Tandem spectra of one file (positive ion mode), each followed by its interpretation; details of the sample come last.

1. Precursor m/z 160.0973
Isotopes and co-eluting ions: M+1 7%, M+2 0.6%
[160.0973(999) (C7H14NO3+ (precursor)); 153.8547(27); 149.0483(21); 142.0874(30) (C7H12NO2+ (H2O lost)); 103.0378(53) (C4H7O3+ (C3H7N lost)); 102.0944(21); 102.0548(21) (C4H8NO2+ (C3H6O lost)); 100.0762(12) (C5H10NO+ (C2H4O2 lost))]
Result: C7H14NO3+; most likely C7H13NO3 as [M+H]+. No structure assigned. This scan alone may not settle the call. Observed at 45 s. Energy setting: 15.
Candidates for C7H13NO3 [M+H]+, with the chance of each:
  2-hydroxy-1-(2-methylmorpholin-4-yl)ethanone, CC1CN(C(=O)CO)CCO1 (0.26)
  2-hydroxy-1-[(3R)-3-methylmorpholin-4-yl]ethanone, CC1COCCN1C(=O)CO (0.09)
  none of these (0.65)

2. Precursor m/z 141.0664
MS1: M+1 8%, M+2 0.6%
[141.0657(42) (C6H9N2O2+ (precursor)); 128.0713(170); 116.1082(32); 102.0555(999) (C4H8NO2+ (C2HN lost)); 100.0769(78)]
Result: Ion formula C6H9N2O2+; adduct and structure open. This scan alone may not settle the call. Observed at 45 s. Energy setting: 15.

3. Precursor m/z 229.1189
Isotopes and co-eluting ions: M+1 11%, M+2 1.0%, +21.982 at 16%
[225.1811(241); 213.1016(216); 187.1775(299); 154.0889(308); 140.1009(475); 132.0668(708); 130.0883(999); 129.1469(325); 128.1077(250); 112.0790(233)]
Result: Tentative composition C10H17N2O4+. This scan alone may not settle the call. Much of the strong signal is not assigned to this ion. Observed at 47 s. Energy setting: 15.

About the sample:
MS platform: Waters SYNAPT G2-S
